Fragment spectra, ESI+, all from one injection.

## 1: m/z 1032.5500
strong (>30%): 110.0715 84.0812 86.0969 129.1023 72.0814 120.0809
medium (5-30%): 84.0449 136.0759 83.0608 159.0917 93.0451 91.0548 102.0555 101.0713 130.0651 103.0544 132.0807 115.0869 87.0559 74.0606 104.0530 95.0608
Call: Fragments with one fitting formula: 159.0917 C10H11N2+, 132.0807 C9H10N+, 130.0651 C9H8N+, 120.0809 C8H10N+, 115.0869 C5H11N2O+, 110.0715 C5H8N3+, 103.0544 C8H7+, 102.0555 C4H8NO2+, 101.0713 C4H9N2O+, 95.0608 C5H7N2+, 93.0451 C5H5N2+, 91.0548 C7H7+, 87.0559 C3H7N2O+, 86.0969 C5H12N+, 84.0812 C5H10N+, 84.0449 C4H6NO+, 83.0608 C4H7N2+, 74.0606 C3H8NO+, 72.0814 C4H10N+. RT 350 s.

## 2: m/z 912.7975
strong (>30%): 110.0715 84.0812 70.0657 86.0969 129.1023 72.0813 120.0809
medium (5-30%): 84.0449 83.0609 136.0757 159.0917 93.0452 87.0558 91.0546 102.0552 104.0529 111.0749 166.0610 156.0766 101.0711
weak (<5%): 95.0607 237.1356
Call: Fragments with one fitting formula: 159.0917 C10H11N2+, 156.0766 C6H10N3O2+, 120.0809 C8H10N+, 110.0715 C5H8N3+, 102.0552 C4H8NO2+, 101.0711 C4H9N2O+, 93.0452 C5H5N2+, 91.0546 C7H7+, 87.0558 C3H7N2O+, 86.0969 C5H12N+, 84.0812 C5H10N+, 84.0449 C4H6NO+, 83.0609 C4H7N2+, 72.0813 C4H10N+, 70.0657 C4H8N+. RT 345 s.

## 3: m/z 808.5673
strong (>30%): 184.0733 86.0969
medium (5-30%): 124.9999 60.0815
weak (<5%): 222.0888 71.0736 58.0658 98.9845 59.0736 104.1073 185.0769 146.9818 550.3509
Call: Tentatively CCCCCCCCCCCCCCCC(=O)OCC(COP(=O)([O-])OCC[N+](C)(C)C)OC(=O)CCCCCCCC1OOC(CCCCCCCC)O1 or a related isomer (C42H82NO11P, [M+H]+). Likely class: Glycerophospholipids. RT 231 s.
Fragment ions: m/z 184.0733 C5H15NO4P+; m/z 124.9999 C2H6O4P+; m/z 86.0969 C5H12N+; m/z 60.0815 C3H10N+
Possible structures for C42H82NO11P [M+H]+ (probability): 33% CCCCCCCCCCCCCCCC(=O)OCC(COP(=O)([O-])OCC[N+](C)(C)C)OC(=O)CCCCCCCC1OOC(CCCCCCCC)O1; 67% not listed

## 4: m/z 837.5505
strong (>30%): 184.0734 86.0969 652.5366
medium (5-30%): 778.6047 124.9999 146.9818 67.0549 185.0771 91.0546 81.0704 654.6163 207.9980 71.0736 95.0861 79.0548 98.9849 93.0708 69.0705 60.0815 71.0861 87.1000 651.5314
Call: Probably PS 40:6, C46H78NO10P, as [M+H]+. What was isolated is the M+1 isotope of that ion. RT 334 s.

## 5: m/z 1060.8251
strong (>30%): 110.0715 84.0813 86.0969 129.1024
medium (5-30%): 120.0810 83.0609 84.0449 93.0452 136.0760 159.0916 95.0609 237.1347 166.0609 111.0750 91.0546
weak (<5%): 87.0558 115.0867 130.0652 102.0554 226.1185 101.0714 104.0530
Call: Fragments with one fitting formula: 159.0916 C10H11N2+, 120.0810 C8H10N+, 110.0715 C5H8N3+, 95.0609 C5H7N2+, 93.0452 C5H5N2+, 91.0546 C7H7+, 86.0969 C5H12N+, 84.0813 C5H10N+, 84.0449 C4H6NO+, 83.0609 C4H7N2+. RT 347 s.

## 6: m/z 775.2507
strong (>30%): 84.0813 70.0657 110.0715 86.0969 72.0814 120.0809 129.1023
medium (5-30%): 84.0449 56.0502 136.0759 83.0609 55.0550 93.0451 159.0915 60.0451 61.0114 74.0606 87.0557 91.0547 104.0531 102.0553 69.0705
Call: Fragments with one fitting formula: 159.0915 C10H11N2+, 120.0809 C8H10N+, 110.0715 C5H8N3+, 102.0553 C4H8NO2+, 93.0451 C5H5N2+, 91.0547 C7H7+, 87.0557 C3H7N2O+, 86.0969 C5H12N+, 84.0813 C5H10N+, 84.0449 C4H6NO+, 83.0609 C4H7N2+, 74.0606 C3H8NO+, 72.0814 C4H10N+, 70.0657 C4H8N+, 69.0705 C5H9+, 60.0451 C2H6NO+, 56.0502 C3H6N+, 55.0550 C4H7+. RT 350 s.

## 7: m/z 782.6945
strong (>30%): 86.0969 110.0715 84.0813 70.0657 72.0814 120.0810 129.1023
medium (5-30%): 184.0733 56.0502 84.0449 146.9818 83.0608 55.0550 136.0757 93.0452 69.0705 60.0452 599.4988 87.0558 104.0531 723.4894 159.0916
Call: Fragments with one fitting formula: 159.0916 C10H11N2+, 120.0810 C8H10N+, 110.0715 C5H8N3+, 93.0452 C5H5N2+, 87.0558 C3H7N2O+, 86.0969 C5H12N+, 84.0813 C5H10N+, 84.0449 C4H6NO+, 83.0608 C4H7N2+, 72.0814 C4H10N+, 70.0657 C4H8N+, 69.0705 C5H9+, 60.0452 C2H6NO+, 56.0502 C3H6N+, 55.0550 C4H7+. RT 347 s.

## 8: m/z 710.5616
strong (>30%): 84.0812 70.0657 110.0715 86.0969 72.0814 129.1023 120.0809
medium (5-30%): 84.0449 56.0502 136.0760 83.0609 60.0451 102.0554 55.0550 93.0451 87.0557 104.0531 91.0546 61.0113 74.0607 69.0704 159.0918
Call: Fragments with one fitting formula: 159.0918 C10H11N2+, 120.0809 C8H10N+, 110.0715 C5H8N3+, 102.0554 C4H8NO2+, 93.0451 C5H5N2+, 91.0546 C7H7+, 87.0557 C3H7N2O+, 86.0969 C5H12N+, 84.0812 C5H10N+, 84.0449 C4H6NO+, 83.0609 C4H7N2+, 74.0607 C3H8NO+, 72.0814 C4H10N+, 70.0657 C4H8N+, 69.0704 C5H9+, 60.0451 C2H6NO+, 56.0502 C3H6N+, 55.0550 C4H7+. RT 349 s.

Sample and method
Sample origin: Golden Syrian hamster
Instrument: Q Exactive Plus
Preparation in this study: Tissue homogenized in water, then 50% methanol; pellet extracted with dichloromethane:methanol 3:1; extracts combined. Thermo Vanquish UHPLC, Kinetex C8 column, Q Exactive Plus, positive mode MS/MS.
Health: uninfected
Treatment: no antibiotics
Method: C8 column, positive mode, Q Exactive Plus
Material: spleen
Title: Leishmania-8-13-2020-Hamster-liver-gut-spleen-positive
